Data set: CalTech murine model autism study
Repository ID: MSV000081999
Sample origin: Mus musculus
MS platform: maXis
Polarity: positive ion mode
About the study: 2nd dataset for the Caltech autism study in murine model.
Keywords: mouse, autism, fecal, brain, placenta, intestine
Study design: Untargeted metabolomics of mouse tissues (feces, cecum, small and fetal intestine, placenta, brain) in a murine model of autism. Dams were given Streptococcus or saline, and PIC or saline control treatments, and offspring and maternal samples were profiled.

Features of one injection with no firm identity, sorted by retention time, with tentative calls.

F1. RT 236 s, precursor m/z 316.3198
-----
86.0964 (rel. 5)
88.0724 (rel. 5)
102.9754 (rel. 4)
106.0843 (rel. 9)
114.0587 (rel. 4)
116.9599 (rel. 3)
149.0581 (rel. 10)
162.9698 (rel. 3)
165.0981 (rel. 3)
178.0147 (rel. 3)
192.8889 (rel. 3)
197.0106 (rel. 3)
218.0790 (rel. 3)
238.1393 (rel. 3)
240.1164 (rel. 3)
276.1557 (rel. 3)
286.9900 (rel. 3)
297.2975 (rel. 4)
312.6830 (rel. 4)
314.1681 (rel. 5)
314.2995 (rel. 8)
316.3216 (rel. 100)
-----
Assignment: Ion formula probably C19H42NO2+. A better scan would help confirm this.

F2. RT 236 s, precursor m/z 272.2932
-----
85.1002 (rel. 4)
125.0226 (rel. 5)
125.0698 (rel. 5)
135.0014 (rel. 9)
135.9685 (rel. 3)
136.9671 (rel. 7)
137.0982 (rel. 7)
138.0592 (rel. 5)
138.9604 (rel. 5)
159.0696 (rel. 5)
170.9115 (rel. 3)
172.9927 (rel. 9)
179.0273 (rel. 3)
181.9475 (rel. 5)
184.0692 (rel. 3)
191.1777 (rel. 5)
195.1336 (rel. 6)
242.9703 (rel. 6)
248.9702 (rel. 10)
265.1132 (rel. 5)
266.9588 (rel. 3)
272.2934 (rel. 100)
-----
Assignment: Ion formula C17H38NO+; adduct and structure open. Possibly formed in the source.

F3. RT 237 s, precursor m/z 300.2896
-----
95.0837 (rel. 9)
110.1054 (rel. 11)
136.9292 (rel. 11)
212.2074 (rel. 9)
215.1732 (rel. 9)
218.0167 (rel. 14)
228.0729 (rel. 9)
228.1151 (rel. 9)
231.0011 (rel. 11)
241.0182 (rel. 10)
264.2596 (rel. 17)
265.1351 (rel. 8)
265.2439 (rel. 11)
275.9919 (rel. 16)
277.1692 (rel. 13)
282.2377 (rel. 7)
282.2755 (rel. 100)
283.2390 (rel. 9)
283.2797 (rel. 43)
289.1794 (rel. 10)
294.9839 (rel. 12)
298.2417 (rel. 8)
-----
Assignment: Ion formula C18H38NO2+; adduct and structure open. Some main peaks are unassigned, so the spectrum may be mixed.

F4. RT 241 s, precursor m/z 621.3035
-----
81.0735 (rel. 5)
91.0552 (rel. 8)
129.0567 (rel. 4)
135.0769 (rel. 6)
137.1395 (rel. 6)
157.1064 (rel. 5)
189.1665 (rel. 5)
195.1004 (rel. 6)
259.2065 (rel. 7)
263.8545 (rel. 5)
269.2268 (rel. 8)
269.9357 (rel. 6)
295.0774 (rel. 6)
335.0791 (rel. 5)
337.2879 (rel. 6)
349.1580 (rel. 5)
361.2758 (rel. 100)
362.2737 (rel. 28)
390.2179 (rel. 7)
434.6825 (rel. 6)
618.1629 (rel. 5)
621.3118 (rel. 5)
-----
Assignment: Ion formula probably C29H50O12P+.

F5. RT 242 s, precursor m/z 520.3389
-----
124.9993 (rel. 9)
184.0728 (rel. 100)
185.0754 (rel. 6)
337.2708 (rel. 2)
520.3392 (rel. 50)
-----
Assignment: Ion C26H51NO7P+, likely [M+H]+ of C26H50NO7P; structure open. Class: Glycerophospholipids.
Annotated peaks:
- 124.9993 C2H6O4P+
- 184.0728 C5H15NO4P+
- 520.3392 C26H51NO7P+ (precursor)

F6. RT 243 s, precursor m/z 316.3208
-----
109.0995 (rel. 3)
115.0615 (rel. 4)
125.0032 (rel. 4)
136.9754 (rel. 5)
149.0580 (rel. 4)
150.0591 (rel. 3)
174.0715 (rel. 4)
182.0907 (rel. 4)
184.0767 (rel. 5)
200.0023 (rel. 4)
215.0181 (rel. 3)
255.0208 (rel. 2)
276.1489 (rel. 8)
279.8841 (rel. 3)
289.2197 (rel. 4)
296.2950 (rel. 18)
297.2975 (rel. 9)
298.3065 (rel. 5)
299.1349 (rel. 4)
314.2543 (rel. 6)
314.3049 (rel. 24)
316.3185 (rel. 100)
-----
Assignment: Ion formula C19H42NO2+; adduct and structure open.

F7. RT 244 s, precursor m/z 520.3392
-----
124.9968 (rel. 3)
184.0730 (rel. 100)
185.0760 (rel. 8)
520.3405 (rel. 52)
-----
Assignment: Ion C26H51NO7P+, likely [M+H]+ of C26H50NO7P; structure open.
Annotated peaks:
- 184.0730 C5H15NO4P+
- 520.3405 C26H51NO7P+ (precursor)

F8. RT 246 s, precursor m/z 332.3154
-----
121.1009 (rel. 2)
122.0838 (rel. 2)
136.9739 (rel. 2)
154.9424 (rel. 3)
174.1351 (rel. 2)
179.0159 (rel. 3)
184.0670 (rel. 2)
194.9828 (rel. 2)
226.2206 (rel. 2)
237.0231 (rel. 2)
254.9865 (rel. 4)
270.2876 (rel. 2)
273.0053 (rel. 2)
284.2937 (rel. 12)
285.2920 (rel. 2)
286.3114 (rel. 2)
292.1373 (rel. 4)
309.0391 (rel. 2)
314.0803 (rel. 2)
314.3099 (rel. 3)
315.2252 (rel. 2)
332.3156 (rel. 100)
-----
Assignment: Ion formula probably C19H42NO3+.

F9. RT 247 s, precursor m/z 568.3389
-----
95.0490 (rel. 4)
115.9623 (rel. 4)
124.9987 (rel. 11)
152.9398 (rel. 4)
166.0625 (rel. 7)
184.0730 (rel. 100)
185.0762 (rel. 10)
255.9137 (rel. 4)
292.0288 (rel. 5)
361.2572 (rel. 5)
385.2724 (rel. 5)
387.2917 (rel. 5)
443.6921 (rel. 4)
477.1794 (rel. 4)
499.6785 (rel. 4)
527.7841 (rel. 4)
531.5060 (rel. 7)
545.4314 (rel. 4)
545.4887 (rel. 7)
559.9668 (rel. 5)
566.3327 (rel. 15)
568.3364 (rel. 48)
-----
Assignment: Tentatively the lipid LPC 22:6 (C30H50NO7P, [M+H]+).
Annotated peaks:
- 124.9987 C2H6O4P+
- 166.0625 C5H13NO3P+
- 184.0730 C5H15NO4P+

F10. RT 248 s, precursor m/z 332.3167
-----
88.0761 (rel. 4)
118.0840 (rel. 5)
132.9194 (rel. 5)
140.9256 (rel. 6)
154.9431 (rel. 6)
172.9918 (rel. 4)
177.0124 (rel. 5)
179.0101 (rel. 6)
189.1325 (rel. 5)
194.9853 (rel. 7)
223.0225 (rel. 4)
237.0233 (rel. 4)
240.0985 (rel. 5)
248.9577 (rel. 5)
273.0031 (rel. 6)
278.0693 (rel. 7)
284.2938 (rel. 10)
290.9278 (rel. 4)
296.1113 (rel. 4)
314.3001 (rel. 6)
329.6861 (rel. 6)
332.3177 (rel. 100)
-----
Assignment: Ion formula probably C19H42NO3+. A better scan would help confirm this.

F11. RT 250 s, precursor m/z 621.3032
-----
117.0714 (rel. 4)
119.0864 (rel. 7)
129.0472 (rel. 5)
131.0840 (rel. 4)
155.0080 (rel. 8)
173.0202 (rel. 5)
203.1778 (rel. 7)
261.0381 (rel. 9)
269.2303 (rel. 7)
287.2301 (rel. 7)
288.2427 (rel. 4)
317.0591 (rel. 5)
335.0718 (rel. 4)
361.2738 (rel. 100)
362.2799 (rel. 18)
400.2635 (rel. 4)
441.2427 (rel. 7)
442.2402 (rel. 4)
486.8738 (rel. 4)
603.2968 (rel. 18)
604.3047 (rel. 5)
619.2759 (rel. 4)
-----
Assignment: Likely the lipid LPI 20:4 (C29H49O12P, [M+H]+).
Annotated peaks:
- 119.0864 C9H11+
- 173.0202 C3H10O6P+
- 203.1778 C15H23+
- 361.2738 C23H37O3+

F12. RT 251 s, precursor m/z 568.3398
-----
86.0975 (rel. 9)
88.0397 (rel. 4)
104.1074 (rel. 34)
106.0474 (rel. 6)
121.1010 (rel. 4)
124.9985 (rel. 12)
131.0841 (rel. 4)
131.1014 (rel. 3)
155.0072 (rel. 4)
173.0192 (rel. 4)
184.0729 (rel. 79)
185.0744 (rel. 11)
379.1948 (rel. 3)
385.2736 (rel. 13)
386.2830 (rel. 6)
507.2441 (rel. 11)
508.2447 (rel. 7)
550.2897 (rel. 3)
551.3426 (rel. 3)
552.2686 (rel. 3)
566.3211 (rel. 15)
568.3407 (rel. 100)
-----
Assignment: Ion C30H51NO7P+, likely [M+H]+ of C30H50NO7P; structure open.
Annotated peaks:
- 88.0397 C3H6NO2+
- 104.1074 C5H14NO+
- 121.1010 C9H13+
- 124.9985 C2H6O4P+
- 131.0841 C10H11+
- 184.0729 C5H15NO4P+
- 385.2736 C25H37O3+
- 568.3407 C30H51NO7P+ (precursor)

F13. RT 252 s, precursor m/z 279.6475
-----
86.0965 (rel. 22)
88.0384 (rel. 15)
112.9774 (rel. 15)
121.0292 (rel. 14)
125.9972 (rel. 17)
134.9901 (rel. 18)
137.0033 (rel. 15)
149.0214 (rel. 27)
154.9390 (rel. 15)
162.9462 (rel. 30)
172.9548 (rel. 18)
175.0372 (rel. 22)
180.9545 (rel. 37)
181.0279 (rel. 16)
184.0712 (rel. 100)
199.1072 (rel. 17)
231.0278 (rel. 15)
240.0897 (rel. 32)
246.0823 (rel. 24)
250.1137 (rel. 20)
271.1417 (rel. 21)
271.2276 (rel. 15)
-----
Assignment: Unknown.

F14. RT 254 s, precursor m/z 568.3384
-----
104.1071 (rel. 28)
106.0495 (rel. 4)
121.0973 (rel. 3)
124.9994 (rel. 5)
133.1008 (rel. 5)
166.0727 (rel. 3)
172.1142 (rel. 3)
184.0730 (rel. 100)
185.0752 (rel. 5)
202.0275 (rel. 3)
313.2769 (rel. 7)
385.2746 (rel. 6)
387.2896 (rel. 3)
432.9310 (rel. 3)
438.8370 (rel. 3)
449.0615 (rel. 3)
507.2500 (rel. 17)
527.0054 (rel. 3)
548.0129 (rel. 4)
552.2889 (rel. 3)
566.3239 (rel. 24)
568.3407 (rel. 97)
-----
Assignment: Likely the lipid LPC 22:6 (C30H50NO7P, [M+H]+).
Annotated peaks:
- 104.1071 C5H14NO+
- 106.0495 C3H8NO3+
- 124.9994 C2H6O4P+
- 133.1008 C10H13+
- 184.0730 C5H15NO4P+
- 385.2746 C25H37O3+
- 568.3407 C30H51NO7P+ (precursor)

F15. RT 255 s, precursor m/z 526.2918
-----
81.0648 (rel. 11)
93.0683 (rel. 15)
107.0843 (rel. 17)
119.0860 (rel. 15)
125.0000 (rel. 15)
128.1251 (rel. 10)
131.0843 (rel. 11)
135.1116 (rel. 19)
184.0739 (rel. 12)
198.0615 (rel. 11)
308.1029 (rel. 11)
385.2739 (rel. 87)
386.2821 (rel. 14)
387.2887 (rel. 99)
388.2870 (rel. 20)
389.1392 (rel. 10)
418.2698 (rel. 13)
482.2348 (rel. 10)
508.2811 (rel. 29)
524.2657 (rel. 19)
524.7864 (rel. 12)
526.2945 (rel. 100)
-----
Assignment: Ion formula probably C27H45NO7P+.
Annotated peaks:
- 107.0843 C8H11+
- 119.0860 C9H11+
- 125.0000 C2H6O4P+
- 131.0843 C10H11+
- 308.1029 C15H19NO4P+
- 385.2739 C25H37O3+
- 386.2821 C21H41NO3P+
- 387.2887 C25H39O3+
- 418.2698 C21H41NO5P+
- 508.2811 C27H43NO6P+ loss of H2O
- 526.2945 C27H45NO7P+ (precursor)

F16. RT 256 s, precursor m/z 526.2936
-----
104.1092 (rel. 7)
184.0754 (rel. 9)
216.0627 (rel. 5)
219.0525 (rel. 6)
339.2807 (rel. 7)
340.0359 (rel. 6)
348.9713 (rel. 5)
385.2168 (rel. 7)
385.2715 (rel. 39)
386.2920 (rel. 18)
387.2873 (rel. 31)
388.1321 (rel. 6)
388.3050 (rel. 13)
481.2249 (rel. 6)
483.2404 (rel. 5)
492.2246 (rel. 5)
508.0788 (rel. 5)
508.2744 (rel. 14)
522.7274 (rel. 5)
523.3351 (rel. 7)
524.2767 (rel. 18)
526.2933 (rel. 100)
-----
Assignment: Ion formula probably C27H45NO7P+. A better scan would help confirm this.

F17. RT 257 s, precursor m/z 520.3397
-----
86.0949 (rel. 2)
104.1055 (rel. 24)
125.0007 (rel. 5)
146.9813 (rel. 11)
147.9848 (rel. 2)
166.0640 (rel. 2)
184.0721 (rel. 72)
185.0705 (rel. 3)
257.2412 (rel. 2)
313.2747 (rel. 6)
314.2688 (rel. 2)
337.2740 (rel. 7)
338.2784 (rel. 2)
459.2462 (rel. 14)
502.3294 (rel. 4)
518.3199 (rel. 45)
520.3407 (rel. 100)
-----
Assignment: Ion C26H51NO7P+, likely [M+H]+ of C26H50NO7P; structure open.

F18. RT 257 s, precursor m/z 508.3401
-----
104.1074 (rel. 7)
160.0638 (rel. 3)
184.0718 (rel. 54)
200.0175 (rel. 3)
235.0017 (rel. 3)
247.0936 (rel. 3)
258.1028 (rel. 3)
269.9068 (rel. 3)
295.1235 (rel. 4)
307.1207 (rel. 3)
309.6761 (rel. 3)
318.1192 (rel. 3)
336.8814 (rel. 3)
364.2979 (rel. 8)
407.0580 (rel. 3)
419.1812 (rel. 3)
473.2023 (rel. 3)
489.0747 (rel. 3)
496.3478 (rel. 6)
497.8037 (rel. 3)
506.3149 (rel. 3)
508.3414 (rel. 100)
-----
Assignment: Tentatively the lipid LPC 17:1 (C25H50NO7P, [M+H]+).
Annotated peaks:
- 104.1074 C5H14NO+
- 184.0718 C5H15NO4P+
- 247.0936 C7H20O7P+
- 364.2979 C19H43NO3P+
- 508.3414 C25H51NO7P+ (precursor)

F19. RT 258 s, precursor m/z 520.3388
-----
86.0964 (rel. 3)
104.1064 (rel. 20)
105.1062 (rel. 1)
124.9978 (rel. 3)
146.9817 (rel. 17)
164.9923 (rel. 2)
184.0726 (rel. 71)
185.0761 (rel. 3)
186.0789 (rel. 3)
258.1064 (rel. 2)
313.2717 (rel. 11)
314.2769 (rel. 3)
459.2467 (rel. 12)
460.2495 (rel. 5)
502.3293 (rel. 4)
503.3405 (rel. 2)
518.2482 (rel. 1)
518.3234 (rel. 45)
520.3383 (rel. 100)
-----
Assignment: Ion C26H51NO7P+, likely [M+H]+ of C26H50NO7P; structure open.
Annotated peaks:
- 86.0964 C5H12N+
- 104.1064 C5H14NO+
- 184.0726 C5H15NO4P+
- 313.2717 C19H37O3+
- 502.3293 C26H49NO6P+ loss of H2O
- 520.3383 C26H51NO7P+ (precursor)

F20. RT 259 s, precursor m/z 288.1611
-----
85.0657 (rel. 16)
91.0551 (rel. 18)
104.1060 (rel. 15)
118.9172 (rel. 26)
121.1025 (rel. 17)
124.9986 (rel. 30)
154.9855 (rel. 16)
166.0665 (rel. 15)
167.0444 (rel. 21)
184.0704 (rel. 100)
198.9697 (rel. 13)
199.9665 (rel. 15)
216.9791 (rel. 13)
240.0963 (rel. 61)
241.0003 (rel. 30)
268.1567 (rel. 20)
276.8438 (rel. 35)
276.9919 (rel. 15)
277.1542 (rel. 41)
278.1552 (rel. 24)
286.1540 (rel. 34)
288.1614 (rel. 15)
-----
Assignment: By mass alone: 104.1060 C5H14NO+, 91.0551 C7H7+, 85.0657 C5H9O+. Commonly read as 91.0551 (benzyl or tropylium), though other structures fit.

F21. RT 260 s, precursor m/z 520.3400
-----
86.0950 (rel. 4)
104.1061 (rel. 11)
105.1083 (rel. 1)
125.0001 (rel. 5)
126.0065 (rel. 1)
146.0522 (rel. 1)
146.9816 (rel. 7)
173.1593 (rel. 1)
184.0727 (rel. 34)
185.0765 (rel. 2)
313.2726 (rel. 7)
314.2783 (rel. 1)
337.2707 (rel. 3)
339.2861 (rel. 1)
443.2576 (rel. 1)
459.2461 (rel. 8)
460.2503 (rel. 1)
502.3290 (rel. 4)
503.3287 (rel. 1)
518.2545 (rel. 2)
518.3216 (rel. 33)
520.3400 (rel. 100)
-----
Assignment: Ion C26H51NO7P+, likely [M+H]+ of C26H50NO7P; structure open.
Annotated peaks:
- 104.1061 C5H14NO+
- 125.0001 C2H6O4P+
- 184.0727 C5H15NO4P+
- 313.2726 C19H37O3+
- 337.2707 C21H37O3+
- 502.3290 C26H49NO6P+ loss of H2O
- 520.3400 C26H51NO7P+ (precursor)

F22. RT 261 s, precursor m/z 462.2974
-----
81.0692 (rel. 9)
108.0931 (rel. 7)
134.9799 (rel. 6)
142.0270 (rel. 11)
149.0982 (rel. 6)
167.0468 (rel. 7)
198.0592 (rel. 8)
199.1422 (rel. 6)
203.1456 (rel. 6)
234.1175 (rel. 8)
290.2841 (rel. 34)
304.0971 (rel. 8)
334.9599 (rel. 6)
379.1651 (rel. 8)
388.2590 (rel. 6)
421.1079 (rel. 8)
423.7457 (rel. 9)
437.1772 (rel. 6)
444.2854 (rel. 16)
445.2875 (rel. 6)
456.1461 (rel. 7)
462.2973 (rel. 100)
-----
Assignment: Losses from the precursor: H2O to 444.2854. Tentative formulas, best first: C23H45NO6P+ 0.74. Top candidate: [M+H]+ of C23H44NO6P. Assuming C23H45NO6P+: main product ions: 444.2854 C23H43NO5P+, 388.2590 C20H39NO4P+, 290.2841 C20H36N+, 167.0468 C5H12O4P+, 142.0270 C2H9NO4P+, 81.0692 C6H9+.
